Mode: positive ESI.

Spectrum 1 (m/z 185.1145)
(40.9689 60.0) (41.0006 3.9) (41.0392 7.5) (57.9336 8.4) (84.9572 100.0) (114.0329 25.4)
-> Likely inorganic or metal-containing ion. This scan alone may not settle the call. Confidence 0.78. RT 6.0 min.

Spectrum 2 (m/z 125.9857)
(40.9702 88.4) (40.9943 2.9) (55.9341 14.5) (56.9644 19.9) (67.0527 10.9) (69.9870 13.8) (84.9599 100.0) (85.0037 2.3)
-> Likely inorganic or metal-containing ion. Confidence 0.80. RT 6.0 min.

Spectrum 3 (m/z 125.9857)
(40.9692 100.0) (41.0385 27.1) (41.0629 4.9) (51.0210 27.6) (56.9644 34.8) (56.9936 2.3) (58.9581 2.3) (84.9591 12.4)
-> Likely inorganic or metal-containing ion. Confidence 0.80. RT 6.0 min.

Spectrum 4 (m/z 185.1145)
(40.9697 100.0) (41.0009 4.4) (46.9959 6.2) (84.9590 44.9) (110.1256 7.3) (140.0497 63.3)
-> Likely inorganic or metal-containing ion. This scan alone may not settle the call. Confidence 0.78. RT 6.0 min.

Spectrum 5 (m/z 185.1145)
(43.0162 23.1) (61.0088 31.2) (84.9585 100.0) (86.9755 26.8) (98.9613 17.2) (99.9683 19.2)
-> Likely inorganic or metal-containing ion. This scan alone may not settle the call. Confidence 0.78. RT 6.0 min.

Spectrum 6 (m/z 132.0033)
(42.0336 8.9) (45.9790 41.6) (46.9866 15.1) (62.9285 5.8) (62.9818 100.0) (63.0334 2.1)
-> Likely inorganic or metal-containing ion. Confidence 0.80. RT 6.0 min.

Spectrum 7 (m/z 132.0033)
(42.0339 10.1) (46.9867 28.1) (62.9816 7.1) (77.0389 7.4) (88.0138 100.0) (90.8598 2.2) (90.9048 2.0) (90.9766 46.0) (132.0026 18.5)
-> Likely inorganic or metal-containing ion. This scan alone may not settle the call. Confidence 0.78. RT 6.0 min.

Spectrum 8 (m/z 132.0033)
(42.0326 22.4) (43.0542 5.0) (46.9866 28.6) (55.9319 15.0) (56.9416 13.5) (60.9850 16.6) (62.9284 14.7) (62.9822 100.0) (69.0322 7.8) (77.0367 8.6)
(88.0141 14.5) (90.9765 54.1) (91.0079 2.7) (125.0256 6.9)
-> Likely inorganic or metal-containing ion. Confidence 0.80. RT 6.0 min.

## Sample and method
Organism or sample type: Aspergillus section Flavi
Acquired on: Agilent Quadrupole Time-of-Flight LC/MS
Study design: Twenty-eight Aspergillus section Flavi species, one representative strain each, were grown on CYA agar and extracted to compare their secondary metabolite profiles. LC-MS/MS with molecular networking and in-house dereplication was used to map chemodiversity against taxonomy.
Preparation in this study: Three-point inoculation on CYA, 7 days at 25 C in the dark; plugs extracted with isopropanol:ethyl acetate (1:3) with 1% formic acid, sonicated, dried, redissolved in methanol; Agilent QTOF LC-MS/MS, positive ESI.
Sample metadata: time: 7 days; extract: isopropanol:ethyl acetate (1:3) with 1% formic acid; medium: Czapek yeast agar (CYA); material: agar culture plugs
Data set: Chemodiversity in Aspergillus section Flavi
